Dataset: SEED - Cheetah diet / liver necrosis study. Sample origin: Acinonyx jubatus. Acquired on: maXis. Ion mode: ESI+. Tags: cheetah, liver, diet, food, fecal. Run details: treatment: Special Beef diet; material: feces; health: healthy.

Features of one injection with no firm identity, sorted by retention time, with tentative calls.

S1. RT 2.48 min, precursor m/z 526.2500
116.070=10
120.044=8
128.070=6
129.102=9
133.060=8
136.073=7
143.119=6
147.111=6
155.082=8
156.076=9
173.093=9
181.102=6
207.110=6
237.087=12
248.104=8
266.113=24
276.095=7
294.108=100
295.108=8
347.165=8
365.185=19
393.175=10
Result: Fragments with one fitting formula: 147.111 C6H15N2O2+, 129.102 C6H13N2O+, 116.070 C5H10NO2+.

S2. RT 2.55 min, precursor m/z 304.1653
86.096=7 [C5H12N+]
110.070=5
117.055=6 [C5H9O3+]
120.081=5
121.062=4
129.101=4 [C6H13N2O+]
130.064=9 [C9H8N+]
131.069=5 [C6H11O3+]
132.080=49 [C9H10N+]
133.086=4
142.065=20 [C10H8N+]
144.079=35 [C10H10N+]
145.086=5
146.058=5
152.963=4
159.092=100 [C10H11N2+]
160.094=11
170.060=19 [C11H8NO+]
172.075=4
178.978=4
188.072=15
287.139=10 [C16H19N2O3+ loss of NH3]
Result: [M+H]+ of C16H21N3O3; probably tryptophylvaline, CC(C)C(NC(=O)C(N)Cc1c[nH]c2ccccc12)C(=O)O or a near isomer. Likely class: Carboxylic acids and derivatives. (p = 0.71).
Structure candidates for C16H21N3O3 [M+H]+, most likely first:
0.71 tryptophylvaline, CC(C)C(NC(=O)C(N)Cc1c[nH]c2ccccc12)C(=O)O
0.29 none of these

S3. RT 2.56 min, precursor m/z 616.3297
86.096=46 [C5H12N+]
132.101=36 [C6H14NO2+]
182.128=66 [C9H16N3O+]
183.111=53 [C9H15N2O2+]
197.128=28 [C10H17N2O2+]
200.139=100
210.124=38 [C12H18O3+•]
213.088=32
241.081=44
243.134=52
258.104=32
339.160=38 [C10H23N6O7+]
340.171=31
371.197=55
372.197=28
389.202=34 [C16H29N4O7+]
413.979=34
475.995=36
477.991=81
540.007=97
558.019=47
598.318=41 [C26H44N7O9+ loss of H2O]
Result: Ion C26H46N7O10+, likely [M+H]+ of C26H45N7O10; structure open. (p = 0.86).
Structure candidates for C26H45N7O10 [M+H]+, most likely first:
0.14 CC(C)CC(NC(=O)C(CCC(=O)O)NC(=O)C(CCC(N)=O)NC(=O)C(NC(=O)C(N)CCC(N)=O)C(C)C)C(=O)O (in silico)
0.04 CCC(C)C(NC(=O)C(CCC(=O)O)NC(=O)C(CCC(N)=O)NC(=O)C(NC(=O)C(N)CCC(N)=O)C(C)C)C(=O)O (in silico)
0.82 none of these

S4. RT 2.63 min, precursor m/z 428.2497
70.065=11 [C4H8N+]
72.081=11 [C4H10N+]
84.080=5 [C5H10N+]
86.096=4 [C5H12N+]
110.070=6 [C5H8N3+]
116.071=19 [C5H10NO2+]
120.080=5 [C8H10N+]
129.101=100 [C6H13N2O+]
130.105=7
136.075=5 [C8H10NO+]
143.118=4
157.096=76 [C7H13N2O2+]
158.100=5
183.147=6
211.142=4
213.122=7 [C10H17N2O3+]
214.117=52 [C9H16N3O3+]
215.119=7
267.179=11
285.191=13 [C13H25N4O3+]
313.185=4
Result: [M+H]+ of C19H33N5O6; a weak lead is CC(C)C(NC(=O)CN)C(=O)NCC(=O)NC(C(=O)N1CCCC1C(=O)O)C(C)C or something close to it. Likely class: Polypeptides. (p = 0.60).
Structure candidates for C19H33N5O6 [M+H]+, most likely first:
0.60 CC(C)C(NC(=O)CN)C(=O)NCC(=O)NC(C(=O)N1CCCC1C(=O)O)C(C)C
0.40 none of these

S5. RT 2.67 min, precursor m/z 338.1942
70.065=27 [C4H8N+]
84.081=14 [C5H10N+]
91.054=23 [C7H7+]
103.052=12
110.070=23
120.080=100 [C8H10N+]
129.102=21
130.064=37 [C9H8N+]
130.087=15
141.101=42
143.118=12
147.112=64
167.080=13
169.097=63
172.076=16 [C11H10NO+]
175.085=44
200.067=15 [C9H12O5+•]
216.138=12 [C14H18NO+]
217.097=12
234.121=23
246.181=23 [C14H25NNaO+ loss of C2H4O4]
317.219=12
Result: Tentative composition C16H29NNaO5+. Another ion of the same compound would help confirm this. (p = 0.71)

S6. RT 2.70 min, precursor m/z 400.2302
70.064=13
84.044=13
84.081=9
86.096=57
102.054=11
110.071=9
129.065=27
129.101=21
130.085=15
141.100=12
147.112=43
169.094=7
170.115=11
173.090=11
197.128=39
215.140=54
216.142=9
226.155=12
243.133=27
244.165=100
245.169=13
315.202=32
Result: Fragments with one fitting formula: 147.112 C6H15N2O2+, 102.054 C4H8NO2+, 86.096 C5H12N+, 84.081 C5H10N+, 84.044 C4H6NO+, 70.064 C4H8N+.

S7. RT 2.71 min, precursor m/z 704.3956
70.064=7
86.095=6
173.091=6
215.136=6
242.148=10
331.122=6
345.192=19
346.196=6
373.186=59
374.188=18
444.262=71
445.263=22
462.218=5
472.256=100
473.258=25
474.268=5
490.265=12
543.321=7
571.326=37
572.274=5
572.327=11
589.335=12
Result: Fragments with one fitting formula: 86.095 C5H12N+, 70.064 C4H8N+.

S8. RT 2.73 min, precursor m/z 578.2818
86.095=8 [C5H12N+]
116.069=8 [C5H10NO2+]
120.078=7 [C6H11NNa+]
129.066=7
129.100=11
136.075=9 [C8H10NO+]
143.117=6 [C7H15N2O+]
153.102=7 [C8H13N2O+]
156.082=8
157.098=6
173.090=9
173.128=8
187.108=9
189.092=6
201.126=7 [C14H17O+]
212.098=7
226.115=6 [C8H17N3NaO3+]
233.163=8 [C14H21N2O+]
322.207=7
481.221=17 [C20H34N4NaO8+ loss of C5H7NO]
534.250=13
578.281=100 [precursor]
Result: Ion C25H41N5NaO9+, likely [M+Na]+ of C25H41N5O9; structure open. Another ion of the same compound would help confirm this. (p = 0.72)

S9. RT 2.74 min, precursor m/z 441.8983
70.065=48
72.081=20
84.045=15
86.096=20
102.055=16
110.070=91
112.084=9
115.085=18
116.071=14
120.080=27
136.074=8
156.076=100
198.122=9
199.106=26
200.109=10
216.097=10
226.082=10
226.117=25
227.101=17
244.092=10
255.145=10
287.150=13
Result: Fragments with one fitting formula: 120.080 C8H10N+, 116.071 C5H10NO2+, 115.085 C5H11N2O+, 110.070 C5H8N3+, 102.055 C4H8NO2+, 86.096 C5H12N+, 84.045 C4H6NO+, 72.081 C4H10N+, 70.065 C4H8N+.

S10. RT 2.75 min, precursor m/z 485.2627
70.064=33 [C4H8N+]
86.095=27 [C5H12N+]
110.070=24
116.069=11
129.065=19 [C5H9N2O2+]
129.100=14
136.075=12 [C8H10NO+]
155.081=27 [C7H11N2O2+]
172.071=11
173.092=100 [C7H13N2O3+]
185.163=15 [C10H21N2O+]
187.069=15 [C7H11N2O4+]
187.105=11
223.155=14 [C13H21NO2+•]
224.158=13
226.156=12
239.112=29 [C12H17NO4+•]
240.098=11 [C12H16O5+•]
244.166=44
286.125=16 [C13H20NO6+]
357.159=12
476.256=10
Result: Tentative composition C27H37N2O6+. (p = 0.59).
Structure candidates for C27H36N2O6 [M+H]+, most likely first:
0.40 CCOc1cc(CC(=O)NC(CC(C)C)c2ccccc2NCCCCC(=O)O)ccc1C(=O)O
0.60 none of these

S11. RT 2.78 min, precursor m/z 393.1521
84.081=10 [C5H10N+]
86.096=30 [C5H12N+]
110.070=23 [C5H8N3+]
116.069=8 [C5H10NO2+]
120.079=14 [C8H10N+]
129.102=18 [C6H13N2O+]
130.063=7 [C9H8N+]
136.078=10
143.115=7
166.082=8 [C4H12N3O4+]
185.163=7
187.108=8
199.104=7
216.086=100
217.089=24
230.104=17 [C13H14N2O2+•]
240.087=69
246.095=11 [C10H16NO6+]
272.116=9
300.109=60 [C14H14N5O3+ loss of C2H7NO3]
301.111=16
377.149=8
Result: Tentatively COC(=O)NC(C(=O)OC)C(O)Cc1c(C)nc2n(C)c3nc[nH]c3c(=O)n12 (C16H20N6O6, [M+H]+). (p = 0.59).
Structure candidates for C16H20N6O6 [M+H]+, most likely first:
0.59 COC(=O)NC(C(=O)OC)C(O)Cc1c(C)nc2n(C)c3nc[nH]c3c(=O)n12
0.03 COC(=O)NC(CC(O)c1c(C)nc2n(C)c3nc[nH]c3c(=O)n12)C(=O)OC (in silico)
0.38 none of these

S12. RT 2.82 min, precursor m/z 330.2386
72.081=60 [C4H10N+]
84.080=5 [C5H10N+]
86.096=26 [C5H12N+]
110.069=19
120.081=11
128.106=10 [C7H14NO+]
129.102=5 [C6H13N2O+]
130.064=10 [C9H8N+]
130.086=7 [C6H12NO2+]
132.101=15 [C6H14NO2+]
156.072=5
167.093=9
171.148=100 [C9H19N2O+]
172.155=10
173.128=34 [C8H17N2O2+]
231.172=6
249.098=6
Result: Ion C16H32N3O4+, likely [M+H]+ of C16H31N3O4; structure open. This scan alone may not settle the call. (p = 0.83).
Structure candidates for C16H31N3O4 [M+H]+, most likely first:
0.09 Leu-Val-Val, CC(C)CC(N)C(=O)NC(C(=O)NC(C(=O)O)C(C)C)C(C)C
0.04 Ile-Val-Val, CCC(C)C(N)C(=O)NC(C(=O)NC(C(=O)O)C(C)C)C(C)C
0.04 Val-Ile-Val, CCC(C)C(NC(=O)C(N)C(C)C)C(=O)NC(C(=O)O)C(C)C
0.03 Val-Leu-Val, CC(C)CC(NC(=O)C(N)C(C)C)C(=O)NC(C(=O)O)C(C)C
0.80 none of these

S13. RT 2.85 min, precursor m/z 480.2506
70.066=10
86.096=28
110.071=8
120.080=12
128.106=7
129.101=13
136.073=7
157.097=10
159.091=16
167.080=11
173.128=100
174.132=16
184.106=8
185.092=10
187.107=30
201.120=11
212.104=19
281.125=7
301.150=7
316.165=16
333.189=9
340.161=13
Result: Fragments with one fitting formula: 159.091 C10H11N2+, 120.080 C8H10N+, 86.096 C5H12N+, 70.066 C4H8N+.

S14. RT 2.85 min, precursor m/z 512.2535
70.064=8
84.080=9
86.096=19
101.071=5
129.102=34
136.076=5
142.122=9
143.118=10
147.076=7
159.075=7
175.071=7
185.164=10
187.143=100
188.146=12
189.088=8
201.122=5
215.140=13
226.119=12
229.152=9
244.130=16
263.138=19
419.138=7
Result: Fragments with one fitting formula: 159.075 C6H11N2O3+, 143.118 C7H15N2O+, 129.102 C6H13N2O+, 101.071 C4H9N2O+, 86.096 C5H12N+, 84.080 C5H10N+, 70.064 C4H8N+. Candidate ion formulas, none certain: C31H34N3O4+, score 0.09.

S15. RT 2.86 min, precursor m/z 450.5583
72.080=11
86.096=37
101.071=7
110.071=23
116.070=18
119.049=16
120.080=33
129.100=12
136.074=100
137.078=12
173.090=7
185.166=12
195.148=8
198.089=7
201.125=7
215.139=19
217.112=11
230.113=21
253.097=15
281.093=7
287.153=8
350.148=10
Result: Fragments with one fitting formula: 120.080 C8H10N+, 116.070 C5H10NO2+, 101.071 C4H9N2O+, 86.096 C5H12N+, 72.080 C4H10N+.
